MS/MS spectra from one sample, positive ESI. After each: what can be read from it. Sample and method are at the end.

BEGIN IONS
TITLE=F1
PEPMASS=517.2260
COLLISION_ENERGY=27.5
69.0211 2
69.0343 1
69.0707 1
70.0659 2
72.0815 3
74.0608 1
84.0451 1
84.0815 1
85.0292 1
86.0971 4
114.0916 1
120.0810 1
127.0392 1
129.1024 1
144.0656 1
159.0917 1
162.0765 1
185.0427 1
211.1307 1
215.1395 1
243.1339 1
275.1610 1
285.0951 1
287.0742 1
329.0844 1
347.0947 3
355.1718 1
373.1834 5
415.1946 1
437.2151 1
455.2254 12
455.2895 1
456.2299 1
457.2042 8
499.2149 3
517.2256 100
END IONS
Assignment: By mass alone: 159.0917 C10H11N2+, 129.1024 C6H13N2O+, 120.0810 C8H10N+, 86.0971 C5H12N+, 84.0815 C5H10N+, 84.0451 C4H6NO+.

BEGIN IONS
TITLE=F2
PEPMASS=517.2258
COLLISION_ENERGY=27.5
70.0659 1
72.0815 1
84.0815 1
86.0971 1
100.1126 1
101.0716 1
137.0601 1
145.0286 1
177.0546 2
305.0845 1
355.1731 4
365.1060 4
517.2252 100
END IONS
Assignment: Losses from the precursor: C6H10O5 to 355.1731. By mass alone: 137.0601 C8H9O2+, 101.0716 C4H9N2O+, 100.1126 C6H14N+, 86.0971 C5H12N+, 84.0815 C5H10N+.

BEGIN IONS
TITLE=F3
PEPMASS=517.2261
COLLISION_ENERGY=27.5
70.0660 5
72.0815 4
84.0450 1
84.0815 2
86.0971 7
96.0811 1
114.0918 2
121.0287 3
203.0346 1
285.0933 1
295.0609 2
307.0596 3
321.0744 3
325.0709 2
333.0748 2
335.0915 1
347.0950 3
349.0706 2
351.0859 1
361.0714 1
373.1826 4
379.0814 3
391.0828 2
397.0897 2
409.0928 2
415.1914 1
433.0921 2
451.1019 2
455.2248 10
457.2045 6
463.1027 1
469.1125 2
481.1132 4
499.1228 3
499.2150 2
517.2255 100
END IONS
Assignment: Candidate ion formulas, none certain: C26H31F2N4O5+ (score 0.09, explains 53%). By mass alone: 114.0918 C6H12NO+, 96.0811 C6H10N+, 86.0971 C5H12N+, 84.0815 C5H10N+, 84.0450 C4H6NO+.

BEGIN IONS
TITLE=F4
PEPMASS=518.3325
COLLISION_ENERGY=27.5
72.0816 100 C4H10N+
356.2794 16 C20H38NO4+
518.3322 47 C26H48NO9+ precursor
END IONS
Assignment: Ion formula probably C26H48NO9+.

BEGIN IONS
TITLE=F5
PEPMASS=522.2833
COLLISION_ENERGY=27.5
55.0551 15 C4H7+
57.0345 7 C3H5O+
57.0707 4 C4H9+
60.0453 28 C2H6NO+
67.0551 48 C5H7+
69.0707 19 C5H9+
70.0297 7 C3H4NO+
79.0550 12 C6H7+
81.0707 46 C6H9+
83.0863 9 C6H11+
88.0400 99 C3H6NO2+
91.0548 12 C7H7+
93.0706 14 C7H9+
95.0861 34 C7H11+
97.1018 5 C7H13+
98.9847 61 H4O4P+
105.0704 7 C8H9+
106.0504 49 C3H8NO3+
107.0859 7 C8H11+
109.1017 13 C8H13+
119.0858 4 C9H11+
121.1015 8 C9H13+
123.1175 7 C9H15+
133.1015 6 C10H13+
135.1174 4
137.1327 3
151.1481 3
155.0106 26 C3H8O5P+
173.0214 9 C3H10O6P+
242.0438 3
245.2273 7 C18H29+
263.2374 22 C18H31O+
337.2738 100 C21H37O3+
338.2774 7
350.2692 10 C21H36NO3+
END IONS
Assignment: A weak lead: LPS 18:2, C24H44NO9P, [M+H]+.

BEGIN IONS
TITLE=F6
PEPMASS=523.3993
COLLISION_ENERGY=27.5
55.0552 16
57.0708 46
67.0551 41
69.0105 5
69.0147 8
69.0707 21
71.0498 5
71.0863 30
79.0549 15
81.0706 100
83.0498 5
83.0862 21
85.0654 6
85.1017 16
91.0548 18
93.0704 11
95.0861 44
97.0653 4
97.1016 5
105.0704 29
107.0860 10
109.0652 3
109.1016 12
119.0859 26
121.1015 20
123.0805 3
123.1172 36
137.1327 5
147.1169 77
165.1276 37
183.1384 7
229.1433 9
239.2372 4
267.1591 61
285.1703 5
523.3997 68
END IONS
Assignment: Candidate ion formulas, none certain: C31H55O6+ (score 0.77, explains 75%). The first would be C31H54O6 as [M+H]+. Assuming C31H55O6+: main product ions: 285.1703 C15H25O5+, 267.1591 C15H23O4+, 239.2372 C16H31O+, 229.1433 C12H21O4+, 183.1384 C11H19O2+, 165.1276 C11H17O+, 147.1169 C11H15+, 137.1327 C10H17+, 123.1172 C9H15+, 121.1015 C9H13+, 119.0859 C9H11+, 109.1016 C8H13+, 107.0860 C8H11+, 105.0704 C8H9+, 97.1016 C7H13+, 97.0653 C6H9O+, 95.0861 C7H11+, 93.0704 C7H9+, 91.0548 C7H7+, 85.1017 C6H13+, 85.0654 C5H9O+, 83.0862 C6H11+, 83.0498 C5H7O+, 81.0706 C6H9+, 79.0549 C6H7+, 71.0863 C5H11+, 71.0498 C4H7O+, 69.0707 C5H9+, 67.0551 C5H7+, 57.0708 C4H9+, 55.0552 C4H7+.

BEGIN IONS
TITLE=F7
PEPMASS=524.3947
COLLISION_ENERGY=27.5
55.0551 10 C4H7+
57.0344 13 C3H5O+
59.0500 4
67.0551 100 C5H7+
69.0671 9
69.0707 9 C5H9+
71.0498 4 C4H7O+
79.0550 21 C6H7+
81.0706 37 C6H9+
83.0863 7 C6H11+
91.0548 15 C7H7+
93.0704 23 C7H9+
95.0861 24 C7H11+
105.0703 7 C8H9+
107.0859 13 C8H11+
109.1015 76 C8H13+
117.0704 3
119.0857 9 C9H11+
121.1013 11 C9H13+
131.0858 6 C10H11+
133.1012 4 C10H13+
135.1172 5 C10H15+
137.0962 4 C9H13O+
145.1012 4
149.1328 5 C11H17+
155.1067 7 C9H15O2+
173.1174 18 C9H17O3+
229.1435 80 C12H21O4+
243.2110 4
261.2217 11 C18H29O+
317.2482 3
335.2580 62 C21H35O3+
336.2608 4
489.3573 29 C30H49O5+ (H2O + NH3 lost)
END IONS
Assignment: Ion formula probably C30H54NO6+.

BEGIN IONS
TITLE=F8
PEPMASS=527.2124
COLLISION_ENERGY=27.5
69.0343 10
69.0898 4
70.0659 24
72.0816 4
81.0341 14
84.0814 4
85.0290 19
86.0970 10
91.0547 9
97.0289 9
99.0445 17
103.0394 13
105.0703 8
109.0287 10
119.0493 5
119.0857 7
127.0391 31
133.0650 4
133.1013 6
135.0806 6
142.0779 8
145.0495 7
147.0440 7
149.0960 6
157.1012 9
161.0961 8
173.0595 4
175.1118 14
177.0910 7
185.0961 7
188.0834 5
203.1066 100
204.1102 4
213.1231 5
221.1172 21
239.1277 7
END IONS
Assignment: Losses from the precursor: C12H20O10 to 203.1066. By mass alone: 161.0961 C11H13O+, 157.1012 C12H13+, 149.0960 C10H13O+, 135.0806 C9H11O+, 133.1013 C10H13+, 127.0391 C6H7O3+, 119.0857 C9H11+, 109.0287 C6H5O2+, 105.0703 C8H9+, 103.0394 C4H7O3+, 99.0445 C5H7O2+, 97.0289 C5H5O2+, 91.0547 C7H7+, 86.0970 C5H12N+, 85.0290 C4H5O2+, 81.0341 C5H5O+.

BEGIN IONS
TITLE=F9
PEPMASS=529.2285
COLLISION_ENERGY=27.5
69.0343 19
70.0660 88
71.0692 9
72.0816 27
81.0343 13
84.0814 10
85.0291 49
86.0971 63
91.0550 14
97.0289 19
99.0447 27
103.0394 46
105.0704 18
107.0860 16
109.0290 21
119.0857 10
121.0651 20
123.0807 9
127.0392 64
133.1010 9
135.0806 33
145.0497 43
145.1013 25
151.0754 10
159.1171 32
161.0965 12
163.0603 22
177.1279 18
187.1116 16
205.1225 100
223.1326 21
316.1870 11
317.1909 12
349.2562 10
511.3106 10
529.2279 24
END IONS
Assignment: Losses from the precursor: C12H20O10 to 205.1225. By mass alone: 163.0603 C6H11O5+, 159.1171 C12H15+, 145.1013 C11H13+, 145.0497 C6H9O4+, 135.0806 C9H11O+, 133.1010 C10H13+, 127.0392 C6H7O3+, 123.0807 C8H11O+, 121.0651 C8H9O+, 119.0857 C9H11+, 109.0290 C6H5O2+, 107.0860 C8H11+, 105.0704 C8H9+, 103.0394 C4H7O3+, 99.0447 C5H7O2+, 97.0289 C5H5O2+, 86.0971 C5H12N+, 84.0814 C5H10N+.

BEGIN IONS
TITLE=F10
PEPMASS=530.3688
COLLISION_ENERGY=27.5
55.0551 4 C4H7+
57.0344 4 C3H5O+
58.0660 8 C3H8N+
67.0550 13 C5H7+
69.0342 10 C4H5O+
69.0708 5 C5H9+
70.0658 15 C4H8N+
72.0815 38 C4H10N+
79.0549 12 C6H7+
81.0343 5 C5H5O+
81.0706 22 C6H9+
84.0814 12 C5H10N+
85.0290 14 C4H5O2+
86.0970 39 C5H12N+
91.0548 8 C7H7+
93.0704 12 C7H9+
95.0861 16 C7H11+
97.0288 7 C5H5O2+
98.0969 6 C6H12N+
103.0392 5 C4H7O3+
105.0702 7 C8H9+
107.0860 7 C8H11+
119.0863 5 C9H11+
120.0812 4 C8H10N+
121.1017 4 C9H13+
127.0393 11 C6H7O3+
128.1072 6 C7H14NO+
129.1029 5
201.1236 5
207.0665 5 C11H11O4+
332.2940 14
339.1175 8
350.3049 32
368.3162 51 C22H42NO3+
512.3582 21 C28H50NO7+ (H2O lost)
530.3708 100 C28H52NO8+ precursor
END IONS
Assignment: Likely formula C28H51NO8 ([M+H]+, ion C28H52NO8+).

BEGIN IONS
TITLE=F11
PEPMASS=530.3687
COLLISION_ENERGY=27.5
55.0551 4
67.0550 15 C5H7+
69.0343 6 C4H5O+
70.0659 5 C4H8N+
72.0815 100 C4H10N+
79.0549 8 C6H7+
81.0706 8 C6H9+
85.0290 8 C4H5O2+
86.0971 7 C5H12N+
91.0548 6 C7H7+
93.0704 7 C7H9+
95.0860 5 C7H11+
105.0701 4 C8H9+
107.0860 4 C8H11+
121.1015 3
332.2932 4
350.3053 34 C22H40NO2+
368.3157 58 C22H42NO3+
369.3188 4
530.3701 88 C28H52NO8+ precursor
END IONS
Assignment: Likely formula C28H51NO8 ([M+H]+, ion C28H52NO8+).

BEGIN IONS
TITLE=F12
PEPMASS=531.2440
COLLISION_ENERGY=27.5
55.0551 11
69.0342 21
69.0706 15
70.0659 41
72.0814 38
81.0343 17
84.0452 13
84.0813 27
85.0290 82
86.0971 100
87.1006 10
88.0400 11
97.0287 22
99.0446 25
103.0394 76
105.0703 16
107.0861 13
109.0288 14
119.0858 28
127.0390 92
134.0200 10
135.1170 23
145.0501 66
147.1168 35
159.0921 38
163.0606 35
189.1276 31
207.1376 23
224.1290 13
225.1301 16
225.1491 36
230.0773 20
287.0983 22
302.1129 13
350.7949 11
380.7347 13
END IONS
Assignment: Losses from the precursor: C12H20O10 to 207.1376. By mass alone: 163.0606 C6H11O5+, 159.0921 C10H11N2+, 147.1168 C11H15+, 145.0501 C6H9O4+, 135.1170 C10H15+, 127.0390 C6H7O3+, 119.0858 C9H11+, 109.0288 C6H5O2+, 107.0861 C8H11+, 105.0703 C8H9+, 103.0394 C4H7O3+, 99.0446 C5H7O2+, 97.0287 C5H5O2+, 88.0400 C3H6NO2+, 86.0971 C5H12N+, 85.0290 C4H5O2+, 84.0813 C5H10N+, 72.0814 C4H10N+.

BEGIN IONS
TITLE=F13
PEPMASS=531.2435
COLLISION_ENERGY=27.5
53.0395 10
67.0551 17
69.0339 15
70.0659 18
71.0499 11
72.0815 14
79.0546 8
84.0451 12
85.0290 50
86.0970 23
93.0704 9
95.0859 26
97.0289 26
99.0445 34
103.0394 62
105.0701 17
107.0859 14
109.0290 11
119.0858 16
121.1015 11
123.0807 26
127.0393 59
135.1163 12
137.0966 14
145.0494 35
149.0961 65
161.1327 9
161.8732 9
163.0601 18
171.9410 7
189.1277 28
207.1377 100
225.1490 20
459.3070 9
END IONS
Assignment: Losses from the precursor: C12H20O10 to 207.1377. By mass alone: 161.1327 C12H17+, 149.0961 C10H13O+, 137.0966 C9H13O+, 127.0393 C6H7O3+, 123.0807 C8H11O+, 121.1015 C9H13+, 119.0858 C9H11+, 109.0290 C6H5O2+, 107.0859 C8H11+, 105.0701 C8H9+, 103.0394 C4H7O3+, 99.0445 C5H7O2+, 97.0289 C5H5O2+, 95.0859 C7H11+, 93.0704 C7H9+, 86.0970 C5H12N+, 85.0290 C4H5O2+, 84.0451 C4H6NO+, 79.0546 C6H7+, 72.0815 C4H10N+, 69.0339 C4H5O+.

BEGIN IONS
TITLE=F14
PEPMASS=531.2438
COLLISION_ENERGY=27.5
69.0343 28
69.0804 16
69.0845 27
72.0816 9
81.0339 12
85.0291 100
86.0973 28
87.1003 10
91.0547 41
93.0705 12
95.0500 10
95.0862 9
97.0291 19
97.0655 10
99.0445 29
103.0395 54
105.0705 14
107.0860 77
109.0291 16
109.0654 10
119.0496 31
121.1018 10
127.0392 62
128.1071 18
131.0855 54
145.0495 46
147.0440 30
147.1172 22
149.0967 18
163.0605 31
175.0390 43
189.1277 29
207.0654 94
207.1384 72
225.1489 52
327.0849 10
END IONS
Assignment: Losses from the precursor: C12H20O10 to 207.1384. By mass alone: 163.0605 C6H11O5+, 149.0967 C10H13O+, 147.1172 C11H15+, 131.0855 C10H11+, 128.1071 C7H14NO+, 127.0392 C6H7O3+, 121.1018 C9H13+, 109.0654 C7H9O+, 109.0291 C6H5O2+, 107.0860 C8H11+, 105.0705 C8H9+, 103.0395 C4H7O3+, 99.0445 C5H7O2+, 97.0655 C6H9O+, 97.0291 C5H5O2+, 95.0862 C7H11+, 93.0705 C7H9+, 91.0547 C7H7+, 85.0291 C4H5O2+, 81.0339 C5H5O+.

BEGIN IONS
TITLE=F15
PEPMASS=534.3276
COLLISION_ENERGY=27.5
57.0346 3
67.0551 5 C5H7+
69.0344 5 C4H5O+
69.0710 7 C5H9+
70.0659 11 C4H8N+
72.0816 100 C4H10N+
81.0706 5 C6H9+
84.0815 4
85.0291 8 C4H5O2+
86.0970 11 C5H12N+
95.0497 86 C6H7O+
97.0290 5 C5H5O2+
99.0444 3
102.0918 11 C5H12NO+
120.0812 4
122.0967 5 C8H12N+
127.0392 4
291.1955 10 C18H27O3+
336.2527 5
354.2638 29 C20H36NO4+
372.2741 47 C20H38NO5+
516.3175 4
534.3268 82 C26H48NO10+ precursor
END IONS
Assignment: Ion formula probably C26H48NO10+.

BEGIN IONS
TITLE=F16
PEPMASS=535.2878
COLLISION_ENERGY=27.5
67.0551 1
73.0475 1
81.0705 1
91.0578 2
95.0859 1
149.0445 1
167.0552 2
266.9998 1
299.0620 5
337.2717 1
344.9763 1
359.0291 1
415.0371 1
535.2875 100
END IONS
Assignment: Likely siloxane background ion.
